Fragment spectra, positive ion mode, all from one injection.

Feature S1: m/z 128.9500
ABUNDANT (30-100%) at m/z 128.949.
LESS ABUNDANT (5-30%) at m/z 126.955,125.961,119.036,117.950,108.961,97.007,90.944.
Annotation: Ion formula probably C2H3Cl2O2+. This scan alone may not settle the call. Elutes at 894 s.

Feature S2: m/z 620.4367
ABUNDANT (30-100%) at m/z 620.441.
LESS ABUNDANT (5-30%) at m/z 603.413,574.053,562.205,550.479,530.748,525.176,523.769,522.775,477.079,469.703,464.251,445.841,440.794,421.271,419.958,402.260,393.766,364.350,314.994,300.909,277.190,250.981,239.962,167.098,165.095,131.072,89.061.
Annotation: Ion formula probably C32H62NO10+. This scan alone may not settle the call. Elutes at 886 s.

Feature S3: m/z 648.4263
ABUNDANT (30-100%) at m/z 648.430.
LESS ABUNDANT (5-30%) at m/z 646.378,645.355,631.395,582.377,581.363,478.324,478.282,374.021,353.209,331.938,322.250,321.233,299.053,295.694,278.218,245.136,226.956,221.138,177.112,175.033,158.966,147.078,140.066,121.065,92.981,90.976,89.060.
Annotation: Neutral losses: NH3 to 631.395. By mass alone: 89.060 C4H9O2+. Often a marker: 89.060 (polyethylene glycol unit); isomers are possible. Elutes at 871 s.

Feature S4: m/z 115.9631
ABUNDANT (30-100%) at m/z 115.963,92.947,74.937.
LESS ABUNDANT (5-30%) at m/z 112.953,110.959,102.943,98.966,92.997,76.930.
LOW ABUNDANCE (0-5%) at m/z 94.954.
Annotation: Reads as inorganic or metal-containing ion. Elutes at 880 s.

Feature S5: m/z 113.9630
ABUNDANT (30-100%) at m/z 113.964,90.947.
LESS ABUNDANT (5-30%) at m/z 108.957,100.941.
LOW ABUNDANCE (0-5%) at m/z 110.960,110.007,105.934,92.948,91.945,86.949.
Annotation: Reads as inorganic or metal-containing ion. Elutes at 896 s.

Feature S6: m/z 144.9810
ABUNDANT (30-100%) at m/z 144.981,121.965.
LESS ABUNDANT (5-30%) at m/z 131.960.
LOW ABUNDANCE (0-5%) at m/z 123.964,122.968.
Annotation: Reads as inorganic or metal-containing ion. Elutes at 875 s.

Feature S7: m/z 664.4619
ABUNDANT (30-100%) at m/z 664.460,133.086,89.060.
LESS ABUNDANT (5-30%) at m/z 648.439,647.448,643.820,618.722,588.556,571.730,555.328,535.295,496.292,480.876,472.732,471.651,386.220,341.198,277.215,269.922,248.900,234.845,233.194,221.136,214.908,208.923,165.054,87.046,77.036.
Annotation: Ion formula probably C34H66NO11+. Elutes at 885 s.

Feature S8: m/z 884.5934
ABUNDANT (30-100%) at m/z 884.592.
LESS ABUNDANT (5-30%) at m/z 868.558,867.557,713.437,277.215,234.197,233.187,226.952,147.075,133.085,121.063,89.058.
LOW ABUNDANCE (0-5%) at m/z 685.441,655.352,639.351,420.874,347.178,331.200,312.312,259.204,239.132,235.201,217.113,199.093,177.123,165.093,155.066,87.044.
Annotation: By mass alone: 147.075 C5H11N2O3+, 89.058 C4H9O2+, 87.044 C4H7O2+. Often a marker: 89.058 (polyethylene glycol unit); isomers are possible. Elutes at 873 s.

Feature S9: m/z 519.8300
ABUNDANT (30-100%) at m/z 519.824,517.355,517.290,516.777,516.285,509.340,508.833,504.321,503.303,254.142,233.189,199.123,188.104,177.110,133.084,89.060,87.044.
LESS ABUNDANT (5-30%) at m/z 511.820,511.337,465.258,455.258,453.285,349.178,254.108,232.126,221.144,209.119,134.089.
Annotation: By mass alone: 89.060 C4H9O2+, 87.044 C4H7O2+. Often a marker: 89.060 (polyethylene glycol unit); isomers are possible. Elutes at 874 s.

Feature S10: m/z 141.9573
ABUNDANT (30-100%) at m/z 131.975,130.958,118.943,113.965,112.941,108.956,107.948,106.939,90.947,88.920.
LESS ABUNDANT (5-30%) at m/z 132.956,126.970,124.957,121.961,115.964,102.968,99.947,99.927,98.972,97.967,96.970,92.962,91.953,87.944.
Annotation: Reads as inorganic or metal-containing ion. This scan alone may not settle the call. Elutes at 886 s.

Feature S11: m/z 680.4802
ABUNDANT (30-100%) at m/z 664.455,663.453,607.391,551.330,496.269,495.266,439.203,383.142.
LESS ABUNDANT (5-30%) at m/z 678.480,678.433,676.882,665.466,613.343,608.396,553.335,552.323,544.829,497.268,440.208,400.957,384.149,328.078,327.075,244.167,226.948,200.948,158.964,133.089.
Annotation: Likely Tris(2,4-di-tert-butylphenyl)phosphate, CC(C)(C)c1ccc(OP(=O)(Oc2ccc(C(C)(C)C)cc2C(C)(C)C)Oc2ccc(C(C)(C)C)cc2C(C)(C)C)c(C(C)(C)C)c1 (C42H63O4P, [M+NH4]+). Elutes at 875 s.
Peaks: 244.167 C16H22NO+; 327.075 C18H16O4P+; 383.142 C22H24O4P+; 439.203 C26H32O4P+; 495.266 C30H40O4P+; 551.330 C34H48O4P+; 552.323 C33H47NO4P+; 607.391 C38H56O4P+ loss of C4H11N; 663.453 C42H64O4P+ loss of NH3
Possible structures for C42H63O4P [M+NH4]+ (probability): Tris(2,4-di-tert-butylphenyl)phosphate, CC(C)(C)c1ccc(OP(=O)(Oc2ccc(C(C)(C)C)cc2C(C)(C)C)Oc2ccc(C(C)(C)C)cc2C(C)(C)C)c(C(C)(C)C)c1: 0.81; something else: 0.19

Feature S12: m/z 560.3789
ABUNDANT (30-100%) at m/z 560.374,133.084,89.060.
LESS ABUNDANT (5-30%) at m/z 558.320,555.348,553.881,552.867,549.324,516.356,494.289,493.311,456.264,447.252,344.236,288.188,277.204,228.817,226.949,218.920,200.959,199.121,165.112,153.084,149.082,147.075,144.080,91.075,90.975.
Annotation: Ion formula probably C29H54NO9+. The call may need more than this one scan. Elutes at 870 s.

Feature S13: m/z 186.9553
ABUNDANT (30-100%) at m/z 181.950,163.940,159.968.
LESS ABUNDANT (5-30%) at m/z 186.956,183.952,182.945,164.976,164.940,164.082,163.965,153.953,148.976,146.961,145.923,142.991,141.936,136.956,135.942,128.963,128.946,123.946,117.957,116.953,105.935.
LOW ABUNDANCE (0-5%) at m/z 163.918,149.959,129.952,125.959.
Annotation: Reads as inorganic or metal-containing ion. This scan alone may not settle the call. Elutes at 896 s.

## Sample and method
Source: Citrus sinensis
Instrument: maXis 4G
Extract: ethanol (100%)
Material: leaf
Project: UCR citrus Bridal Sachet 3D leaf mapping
